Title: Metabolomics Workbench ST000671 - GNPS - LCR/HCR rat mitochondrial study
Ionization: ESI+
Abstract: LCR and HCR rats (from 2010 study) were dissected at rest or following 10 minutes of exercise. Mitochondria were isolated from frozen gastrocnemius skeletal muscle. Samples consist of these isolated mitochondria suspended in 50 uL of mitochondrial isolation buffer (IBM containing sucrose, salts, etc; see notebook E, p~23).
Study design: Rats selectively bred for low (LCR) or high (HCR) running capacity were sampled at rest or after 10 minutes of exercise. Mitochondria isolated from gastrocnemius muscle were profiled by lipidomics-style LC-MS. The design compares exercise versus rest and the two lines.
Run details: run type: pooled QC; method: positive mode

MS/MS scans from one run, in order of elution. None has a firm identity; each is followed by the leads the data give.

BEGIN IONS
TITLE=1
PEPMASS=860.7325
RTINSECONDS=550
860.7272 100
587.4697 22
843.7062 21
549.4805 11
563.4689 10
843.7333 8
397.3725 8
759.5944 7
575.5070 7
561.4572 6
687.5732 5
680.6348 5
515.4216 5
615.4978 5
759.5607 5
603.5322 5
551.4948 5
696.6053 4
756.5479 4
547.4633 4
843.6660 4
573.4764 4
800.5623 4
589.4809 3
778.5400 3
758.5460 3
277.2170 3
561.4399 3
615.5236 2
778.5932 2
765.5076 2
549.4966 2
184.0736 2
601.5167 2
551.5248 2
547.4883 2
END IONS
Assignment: Precursor loses NH3 to 843.7062. No formula scored well. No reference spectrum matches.

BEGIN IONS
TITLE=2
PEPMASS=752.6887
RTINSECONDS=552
88.1127 100 C5H14N+
679.6260 38 C44H79N4O+
369.3538 14 C27H45+
END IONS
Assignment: Tentative composition C46H86N7O+.

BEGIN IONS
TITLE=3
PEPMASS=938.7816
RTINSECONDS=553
903.7436 100 C59H99O6+
577.5215 32 C37H69O4+
623.4940 17 C40H65NO4+•
603.5340 16 C39H71O4+
575.5133 15
601.5383 12 C43H69O+
601.5029 10 C35H69O7+
621.4902 9 C41H65O4+
921.6908 8
921.7319 8
575.4905 8 C33H67O7+
880.7375 7
339.2924 5
651.5386 5 C43H71O4+
603.5777 4
647.5009 3
285.2208 3
END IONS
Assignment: Tentative composition C59H104NO7+.

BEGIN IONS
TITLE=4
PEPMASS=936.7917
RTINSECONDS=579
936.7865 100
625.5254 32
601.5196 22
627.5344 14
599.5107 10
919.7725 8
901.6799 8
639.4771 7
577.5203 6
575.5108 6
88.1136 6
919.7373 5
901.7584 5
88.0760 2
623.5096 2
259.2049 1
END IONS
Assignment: Precursor loses H2O + NH3 to 901.7584. Low-mass fragments fit 88.0760 C4H10NO+. No formula scored well. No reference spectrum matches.

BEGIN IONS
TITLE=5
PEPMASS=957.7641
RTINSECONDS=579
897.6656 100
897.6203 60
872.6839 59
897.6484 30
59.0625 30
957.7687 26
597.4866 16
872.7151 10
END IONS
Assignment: Tentative composition C61H101N2O6+. This ion alone may not settle the call.

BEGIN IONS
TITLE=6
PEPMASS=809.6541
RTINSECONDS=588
809.6594 100 C47H90N2O6P+ (precursor)
626.5810 15
184.0702 7
750.5099 7
185.0739 4
750.5563 3
124.9983 2 C4HN2O3+
750.6008 1
END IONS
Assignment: Ion C47H90N2O6P+, likely [M+H]+ of C47H89N2O6P; structure open.

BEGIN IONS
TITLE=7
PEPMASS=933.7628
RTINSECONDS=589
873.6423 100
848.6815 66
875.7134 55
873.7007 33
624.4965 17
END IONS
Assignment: Tentative composition C52H106N2O9P+.

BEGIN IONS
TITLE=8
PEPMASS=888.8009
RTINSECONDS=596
577.5193 100 C37H69O4+
871.7381 18
575.5014 8
615.4952 6
88.1136 4
END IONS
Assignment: Tentative composition C56H106NO6+. This spectrum alone may not be enough to confirm it.
